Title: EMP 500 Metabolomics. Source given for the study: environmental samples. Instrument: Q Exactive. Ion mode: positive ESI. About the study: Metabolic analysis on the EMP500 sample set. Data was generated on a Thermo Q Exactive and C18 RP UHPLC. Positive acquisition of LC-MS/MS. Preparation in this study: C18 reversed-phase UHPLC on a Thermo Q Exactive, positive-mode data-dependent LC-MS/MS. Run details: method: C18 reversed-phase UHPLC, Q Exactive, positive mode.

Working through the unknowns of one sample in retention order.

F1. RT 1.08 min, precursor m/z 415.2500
mz: 70.9005, int: 0.02; mz: 73.0287, int: 0.16 "C3H5O2+"; mz: 87.0441, int: 0.11 "C4H7O2+"; mz: 89.0597, int: 1.00 "C4H9O2+"; mz: 133.0859, int: 0.51 "C6H13O3+"; mz: 177.1124, int: 0.12 "C8H17O4+"; mz: 371.2266, int: 0.04.
Assignment: Tentatively Nonaethylene glycol, OCCOCCOCCOCCOCCOCCOCCOCCOCCO (C18H38O10, [M+H]+). A better scan would help confirm this.
Ranked candidates for C18H38O10 [M+H]+: Nonaethylene glycol, OCCOCCOCCOCCOCCOCCOCCOCCOCCO (0.65) | not listed (0.35)

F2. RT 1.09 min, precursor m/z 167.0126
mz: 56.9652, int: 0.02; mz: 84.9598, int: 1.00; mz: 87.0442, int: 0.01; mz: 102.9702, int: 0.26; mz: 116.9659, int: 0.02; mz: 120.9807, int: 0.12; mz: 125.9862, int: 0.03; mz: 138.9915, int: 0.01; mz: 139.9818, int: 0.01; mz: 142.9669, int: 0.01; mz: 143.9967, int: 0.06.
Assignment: Likely inorganic or metal-containing ion.

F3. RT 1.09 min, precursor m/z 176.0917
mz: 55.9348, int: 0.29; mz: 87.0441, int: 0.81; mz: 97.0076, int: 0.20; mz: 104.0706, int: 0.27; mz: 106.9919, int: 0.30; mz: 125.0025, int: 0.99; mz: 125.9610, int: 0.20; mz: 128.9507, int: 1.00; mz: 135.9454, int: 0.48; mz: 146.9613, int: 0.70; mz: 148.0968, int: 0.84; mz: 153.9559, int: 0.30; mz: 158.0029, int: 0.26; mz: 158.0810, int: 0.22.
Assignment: Best ion formula, uncertain: C7H14NO4+. Much of the strong signal is not assigned to this ion.

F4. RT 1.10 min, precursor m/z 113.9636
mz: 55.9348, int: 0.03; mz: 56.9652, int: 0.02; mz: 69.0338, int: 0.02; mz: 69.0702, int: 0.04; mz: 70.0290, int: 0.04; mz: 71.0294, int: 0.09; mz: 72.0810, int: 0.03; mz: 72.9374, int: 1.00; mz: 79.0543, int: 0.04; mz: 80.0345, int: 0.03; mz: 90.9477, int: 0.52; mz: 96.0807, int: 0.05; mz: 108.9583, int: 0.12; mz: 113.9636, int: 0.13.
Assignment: Probably not a sample metabolite as such: iron adduct ion, FeC2H4NO+.

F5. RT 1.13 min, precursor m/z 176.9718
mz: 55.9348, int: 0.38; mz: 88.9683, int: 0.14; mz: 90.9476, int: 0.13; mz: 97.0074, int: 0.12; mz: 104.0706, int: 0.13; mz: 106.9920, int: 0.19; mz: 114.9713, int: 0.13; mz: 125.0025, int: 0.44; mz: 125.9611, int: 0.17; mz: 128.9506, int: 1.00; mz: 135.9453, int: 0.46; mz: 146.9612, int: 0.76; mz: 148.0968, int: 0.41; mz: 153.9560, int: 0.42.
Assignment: Likely inorganic or metal-containing ion.

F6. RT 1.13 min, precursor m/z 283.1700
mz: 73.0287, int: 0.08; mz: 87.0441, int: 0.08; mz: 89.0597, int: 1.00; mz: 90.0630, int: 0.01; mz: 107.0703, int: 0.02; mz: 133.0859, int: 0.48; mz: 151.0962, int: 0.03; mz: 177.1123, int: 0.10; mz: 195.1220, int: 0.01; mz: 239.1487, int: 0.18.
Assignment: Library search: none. No confident formula. Low-mass fragments fit 89.0597 C4H9O2+, 87.0441 C4H7O2+, 73.0287 C3H5O2+. Often a marker: 89.0597 (polyethylene glycol unit); isomers are possible.

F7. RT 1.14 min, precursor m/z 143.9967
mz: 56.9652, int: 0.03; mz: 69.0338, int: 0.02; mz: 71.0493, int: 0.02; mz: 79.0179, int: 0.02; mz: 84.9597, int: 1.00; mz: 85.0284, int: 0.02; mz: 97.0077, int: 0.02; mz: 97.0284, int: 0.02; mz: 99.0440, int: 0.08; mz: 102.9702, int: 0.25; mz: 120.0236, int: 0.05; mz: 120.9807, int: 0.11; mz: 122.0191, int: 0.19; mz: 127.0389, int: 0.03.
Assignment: Likely inorganic or metal-containing ion.

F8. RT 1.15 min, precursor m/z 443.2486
mz: 70.0475, int: 0.03; mz: 73.0286, int: 1.00 "C3H5O2+"; mz: 80.9481, int: 0.05; mz: 89.0597, int: 0.90 "C4H9O2+"; mz: 91.0338, int: 0.04; mz: 133.0858, int: 0.47 "C6H13O3+"; mz: 190.0501, int: 0.04; mz: 320.6740, int: 0.04.
Assignment: Likely formula C19H38O11 ([M+H]+, ion C19H39O11+).
Ranked candidates for C19H38O11 [M+H]+: O=COCCOCCOCCOCCOCCOCCOCCOCCOCCO (in silico) (0.17) | O=C(O)CCOCCOCCOCCOCCOCCOCCOCCOCCO (0.05) | not listed (0.78)

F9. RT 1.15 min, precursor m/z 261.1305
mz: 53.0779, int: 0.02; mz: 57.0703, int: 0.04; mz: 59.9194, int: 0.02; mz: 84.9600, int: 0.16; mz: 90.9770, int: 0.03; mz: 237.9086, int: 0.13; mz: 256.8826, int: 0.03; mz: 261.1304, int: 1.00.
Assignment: The ion is C10H22NaO6+. Another ion of the same compound would help confirm this.

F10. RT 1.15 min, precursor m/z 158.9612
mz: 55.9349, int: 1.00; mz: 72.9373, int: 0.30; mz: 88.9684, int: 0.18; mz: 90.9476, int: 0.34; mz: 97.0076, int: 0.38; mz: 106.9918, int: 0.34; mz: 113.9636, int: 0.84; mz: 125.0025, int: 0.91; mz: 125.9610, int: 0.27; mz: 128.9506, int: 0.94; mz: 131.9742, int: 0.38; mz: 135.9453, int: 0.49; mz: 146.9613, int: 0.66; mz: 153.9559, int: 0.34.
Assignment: Likely inorganic or metal-containing ion.

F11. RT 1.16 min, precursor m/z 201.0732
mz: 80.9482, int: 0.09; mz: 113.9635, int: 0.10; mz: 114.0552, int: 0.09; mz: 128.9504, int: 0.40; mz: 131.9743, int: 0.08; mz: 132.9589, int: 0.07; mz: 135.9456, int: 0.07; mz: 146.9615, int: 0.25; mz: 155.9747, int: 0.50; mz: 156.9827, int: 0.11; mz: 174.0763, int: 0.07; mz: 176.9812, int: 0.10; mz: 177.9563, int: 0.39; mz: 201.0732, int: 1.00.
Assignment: Likely inorganic or metal-containing ion.

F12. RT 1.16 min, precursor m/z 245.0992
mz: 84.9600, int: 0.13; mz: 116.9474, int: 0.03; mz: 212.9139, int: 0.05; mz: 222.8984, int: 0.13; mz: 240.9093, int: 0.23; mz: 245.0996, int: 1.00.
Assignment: Likely inorganic or metal-containing ion. A better scan would help confirm this.

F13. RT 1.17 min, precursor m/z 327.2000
mz: 73.0286, int: 0.10 "C3H5O2+"; mz: 73.0652, int: 0.01; mz: 87.0442, int: 0.08 "C4H7O2+"; mz: 89.0597, int: 1.00 "C4H9O2+ (piece *CCOCCO)"; mz: 90.0629, int: 0.02; mz: 98.9840, int: 0.01; mz: 107.0701, int: 0.02; mz: 133.0859, int: 0.52 "C6H13O3+ (piece *CCOCCOCCO)"; mz: 177.1124, int: 0.13 "C8H17O4+ (piece *CCOCCOCCOCCO)"; mz: 195.1223, int: 0.01; mz: 239.1493, int: 0.01; mz: 283.1750, int: 0.15 "C12H27O7+ loss of C2H4O"; mz: 303.8226, int: 0.01; mz: 327.2010, int: 0.04 "C14H31O8+ precursor".
Assignment: [M+H]+ of C14H30O8, probably heptaethylene glycol, OCCOCCOCCOCCOCCOCCOCCO.
Ranked candidates for C14H30O8 [M+H]+: heptaethylene glycol, OCCOCCOCCOCCOCCOCCOCCO (0.74) | not listed (0.26)

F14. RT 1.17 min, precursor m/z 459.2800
mz: 71.0593, int: 0.03; mz: 73.0286, int: 0.26 "C3H5O2+"; mz: 89.0596, int: 1.00 "C4H9O2+"; mz: 109.9519, int: 0.04; mz: 133.0859, int: 0.58 "C6H13O3+"; mz: 143.9175, int: 0.04; mz: 177.1120, int: 0.06 "C8H17O4+"; mz: 230.0254, int: 0.04; mz: 262.3085, int: 0.04; mz: 383.2271, int: 0.05 "C17H35O9+ loss of C3H8O2".
Assignment: Tentatively decaethylene glycol, OCCOCCOCCOCCOCCOCCOCCOCCOCCOCCO (C20H42O11, [M+H]+).
Ranked candidates for C20H42O11 [M+H]+: decaethylene glycol, OCCOCCOCCOCCOCCOCCOCCOCCOCCOCCO (0.65) | not listed (0.35)

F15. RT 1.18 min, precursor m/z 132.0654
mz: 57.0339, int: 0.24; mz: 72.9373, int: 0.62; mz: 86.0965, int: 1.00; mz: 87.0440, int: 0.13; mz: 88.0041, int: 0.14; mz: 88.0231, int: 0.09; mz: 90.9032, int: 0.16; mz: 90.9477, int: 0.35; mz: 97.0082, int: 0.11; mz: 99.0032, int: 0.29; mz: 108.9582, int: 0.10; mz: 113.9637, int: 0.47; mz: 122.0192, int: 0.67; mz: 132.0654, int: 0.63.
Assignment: Best ion formula, uncertain: C5H10NO3+. Much of the strong signal is not assigned to this ion.
